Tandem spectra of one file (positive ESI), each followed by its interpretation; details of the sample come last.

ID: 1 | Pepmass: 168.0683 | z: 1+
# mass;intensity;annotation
168.069;1.00;precursor
123.011;0.14;C3H7O3S+
164.038;0.07;
69.999;0.05;
$$$$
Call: Best ion formula, uncertain: C5H14NO3S+. Estimated probability 0.52. Observed at 92 s. Collision energy 35.

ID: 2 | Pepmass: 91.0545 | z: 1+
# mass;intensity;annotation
91.055;1.00;precursor
65.039;0.12;C5H5+
73.085;0.03;
65.980;0.03;
$$$$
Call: Best ion formula, uncertain: C7H7+. This scan alone may not settle the call. Estimated probability 0.82. Observed at 62 s. Collision energy 35.

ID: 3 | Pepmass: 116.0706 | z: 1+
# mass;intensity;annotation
70.066;1.00;C4H8N+
116.071;0.65;precursor
85.038;0.17;
97.925;0.15;
$$$$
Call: Ion C5H10NO2+, likely [M+H]+ of C5H9NO2; structure open. Class: Carboxylic acids and derivatives. Estimated probability 0.77. Observed at 126 s. Collision energy 35.
Ranked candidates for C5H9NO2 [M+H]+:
  Proline, O=C(O)C1CCCN1: 32%
  Allylglycine, C=CCC(N)C(=O)O: 3%
  something else: 65%

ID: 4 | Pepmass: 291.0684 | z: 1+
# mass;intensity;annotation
159.027;1.00;C5H4N4NaO+
$$$$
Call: Best ion formula, uncertain: C10H12N4NaO5+. Estimated probability 0.51. Observed at 264 s. Collision energy 35.
Ranked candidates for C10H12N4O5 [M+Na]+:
  Inosine, O=c1nc[nH]c2c1ncn2C1OC(CO)C(O)C1O: 38%
  something else: 62%

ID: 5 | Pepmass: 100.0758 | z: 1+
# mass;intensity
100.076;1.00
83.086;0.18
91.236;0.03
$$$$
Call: Best ion formula, uncertain: C5H10NO+. This scan alone may not settle the call. Observed at 92 s. Collision energy 35.

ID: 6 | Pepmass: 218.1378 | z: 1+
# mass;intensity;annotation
99.044;1.00;C5H7O2+
159.065;0.82;C7H11O4+
218.138;0.71;precursor
117.054;0.66;C5H9O3+
158.117;0.19;C8H16NO2+
85.029;0.17;C4H5O2+
60.081;0.14;C3H10N+
167.062;0.06;
$$$$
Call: Ion C10H20NO4+, likely [M]+ of C10H20NO4; structure open. Estimated probability 0.81. Observed at 304 s. Collision energy 35.

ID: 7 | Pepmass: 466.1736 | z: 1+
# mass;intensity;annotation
337.023;1.00;C11H15O8P2+
393.085;0.91;C15H23O8P2+
83.050;0.13;C5H7O+
434.114;0.09;
378.051;0.07;
57.070;0.04;
239.046;0.03;
455.163;0.03;
$$$$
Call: Best ion formula, uncertain: C19H34NO8P2+. Another ion of the same compound would help confirm this. Estimated probability 0.69. Observed at 98 s. Collision energy 35.

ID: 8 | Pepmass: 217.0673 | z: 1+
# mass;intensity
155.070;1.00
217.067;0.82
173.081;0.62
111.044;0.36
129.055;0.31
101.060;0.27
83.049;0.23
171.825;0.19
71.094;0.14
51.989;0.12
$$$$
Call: Best ion formula, uncertain: C7H14NaO6+. This spectrum alone may not be enough to confirm it. Observed at 255 s. Collision energy 35.

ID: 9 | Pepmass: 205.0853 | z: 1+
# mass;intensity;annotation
149.023;1.00;C8H5O3+
190.050;0.09;
103.949;0.04;
57.070;0.04;C4H9+
62.915;0.03;
$$$$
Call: Ion formula C12H13O3+; adduct and structure open. Estimated probability 1.00. Observed at 59 s. Collision energy 35.
Ranked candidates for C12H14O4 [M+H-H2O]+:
  Diethyl phthalate, CCOC(=O)c1ccccc1C(=O)OCC: 29%
  Monobutyl phthalate, CCCCOC(=O)c1ccccc1C(=O)O: 8%
  something else: 63%

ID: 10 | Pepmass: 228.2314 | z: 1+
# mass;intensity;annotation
228.232;1.00;precursor
88.076;0.17;C4H10NO+
102.091;0.12;C5H12NO+
95.086;0.10;C7H11+
109.101;0.05;C8H13+
74.061;0.04;C3H8NO+
57.070;0.04;C4H9+
83.086;0.04;C6H11+
81.070;0.04;C6H9+
71.086;0.04;C5H11+
116.107;0.03;C6H14NO+
69.070;0.03;C5H9+
97.102;0.03;C7H13+
67.055;0.02;C5H7+
175.148;0.02;
85.101;0.02;C6H13+
130.122;0.02;C7H16NO+
93.070;0.01;C7H9+
100.076;0.01;C5H10NO+
147.116;0.01;
158.153;0.01;
123.117;0.01;C9H15+
$$$$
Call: Likely Tetradecanamide, CCCCCCCCCCCCCC(N)=O or a close isomer (C14H29NO, [M+H]+). Class: Fatty Acyls. Estimated probability 0.90. Observed at 113 s. Collision energy 35.
Ranked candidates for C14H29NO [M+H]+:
  Tetradecanamide, CCCCCCCCCCCCCC(N)=O: 90%
  something else: 10%

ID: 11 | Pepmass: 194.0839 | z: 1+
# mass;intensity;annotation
72.081;1.00;C4H10N+
194.084;0.99;precursor
123.011;0.32;C3H7O3S+
147.080;0.14;
71.074;0.09;
70.066;0.09;C4H8N+
135.043;0.08;
164.038;0.08;C5H10NO3S+
146.827;0.04;
$$$$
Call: Best ion formula, uncertain: C7H16NO3S+. Estimated probability 0.77. Observed at 350 s. Collision energy 35.

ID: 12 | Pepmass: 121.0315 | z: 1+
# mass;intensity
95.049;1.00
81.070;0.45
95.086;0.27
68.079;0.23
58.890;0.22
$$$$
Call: No confident match or formula. Observed at 318 s. Collision energy 35.

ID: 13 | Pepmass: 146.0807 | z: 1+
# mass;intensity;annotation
100.076;1.00;C5H10NO+
146.081;0.57;precursor
128.071;0.06;C6H10NO2+
$$$$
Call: Ion C6H12NO3+, likely [M+H]+ of C6H11NO3; structure open. Class: Carboxylic acids and derivatives. Estimated probability 0.75. Observed at 344 s. Collision energy 35.
Ranked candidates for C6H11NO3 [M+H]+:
  O=C(O)C1CCC(O)CN1: 10%
  N-(2-Carboxymethyl)-morpholine, O=C(O)CN1CCOCC1: 6%
  something else: 84%

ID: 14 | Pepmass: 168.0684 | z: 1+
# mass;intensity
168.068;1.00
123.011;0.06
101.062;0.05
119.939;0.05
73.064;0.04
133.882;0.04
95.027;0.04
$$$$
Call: Best ion formula, uncertain: C5H14NO3S+. This scan alone may not settle the call. Observed at 38 s. Collision energy 35.

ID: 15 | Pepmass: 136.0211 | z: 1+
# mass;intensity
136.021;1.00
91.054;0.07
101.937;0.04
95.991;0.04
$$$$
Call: Best ion formula, uncertain: C7H6NS+. Observed at 45 s. Collision energy 35.

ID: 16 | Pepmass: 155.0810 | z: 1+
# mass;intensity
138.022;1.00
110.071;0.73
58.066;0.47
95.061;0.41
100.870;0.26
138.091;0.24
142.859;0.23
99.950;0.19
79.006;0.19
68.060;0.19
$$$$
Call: Ion formula C7H11N2O2+; adduct and structure open. Another ion of the same compound would help confirm this. Some main peaks are unassigned, so the spectrum may be mixed. The spectrum may be mixed. Observed at 337 s. Collision energy 35.

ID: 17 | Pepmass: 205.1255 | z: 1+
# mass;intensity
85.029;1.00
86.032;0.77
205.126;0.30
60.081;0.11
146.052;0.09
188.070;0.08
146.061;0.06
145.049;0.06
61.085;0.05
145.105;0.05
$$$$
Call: Ion formula C9H18NO4+; adduct and structure open. Class: Carboxylic acids and derivatives. What was isolated is the M+1 isotope of that ion. Estimated probability 0.98. Observed at 279 s. Collision energy 35.

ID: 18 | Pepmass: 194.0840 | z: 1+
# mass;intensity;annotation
194.084;1.00;precursor
72.081;0.97;C4H10N+
123.011;0.26;C3H7O3S+
147.080;0.16;
71.073;0.10;
164.037;0.09;C5H10NO3S+
148.112;0.06;
91.055;0.06;C7H7+
191.987;0.04;
160.822;0.04;
$$$$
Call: Best ion formula, uncertain: C7H16NO3S+. Estimated probability 0.77. Observed at 146 s. Collision energy 35.

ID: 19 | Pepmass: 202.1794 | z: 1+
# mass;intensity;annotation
202.180;1.00;precursor
102.091;0.62;C5H12NO+
62.061;0.16;C2H8NO+
140.861;0.04;
85.065;0.04;C5H9O+
74.008;0.03;
171.939;0.03;
118.133;0.03;
$$$$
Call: [M+H]+ of C11H23NO2; a weak lead is 4-Hydroxy-1-(2-hydroxyethyl)-2,2,6,6-tetramethylpiperidine, CC1(C)CC(O)CC(C)(C)N1CCO or something close to it. Class: Piperidines. Estimated probability 0.52. Observed at 202 s. Collision energy 35.
Ranked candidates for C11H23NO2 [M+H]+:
  4-Hydroxy-1-(2-hydroxyethyl)-2,2,6,6-tetramethylpiperidine, CC1(C)CC(O)CC(C)(C)N1CCO: 39%
  1-(2-hydroxyethyl)-2,2,5,6-tetramethylpiperidin-4-ol, CC1C(O)CC(C)(C)N(CCO)C1C: 4%
  1-(2-hydroxyethyl)-2,2,5,5-tetramethylpiperidin-4-ol, CC1(C)CN(CCO)C(C)(C)CC1O: 4%
  something else: 53%

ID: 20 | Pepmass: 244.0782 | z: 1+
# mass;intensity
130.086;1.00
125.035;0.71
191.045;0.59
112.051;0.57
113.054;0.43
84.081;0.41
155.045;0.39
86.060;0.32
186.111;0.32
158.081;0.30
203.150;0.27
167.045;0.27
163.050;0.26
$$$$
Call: Ion formula C8H15NNaO6+; adduct and structure open. Another ion of the same compound would help confirm this. Observed at 314 s. Collision energy 35.

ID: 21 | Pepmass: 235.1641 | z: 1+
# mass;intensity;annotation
118.086;1.00;C5H12NO2+
144.993;0.04;
$$$$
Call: Best ion formula, uncertain: C10H23N2O4+. Estimated probability 0.81. Observed at 347 s. Collision energy 35.

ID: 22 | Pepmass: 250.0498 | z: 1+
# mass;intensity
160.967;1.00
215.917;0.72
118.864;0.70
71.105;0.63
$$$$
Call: Likely inorganic or metal-containing ion. Estimated probability 0.65. Observed at 92 s. Collision energy 35.

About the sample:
Species: Mus musculus
MS platform: Thermo Q Exactive Orbitrap
Method: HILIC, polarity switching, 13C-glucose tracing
Genotype: wild type
Material: placenta
Run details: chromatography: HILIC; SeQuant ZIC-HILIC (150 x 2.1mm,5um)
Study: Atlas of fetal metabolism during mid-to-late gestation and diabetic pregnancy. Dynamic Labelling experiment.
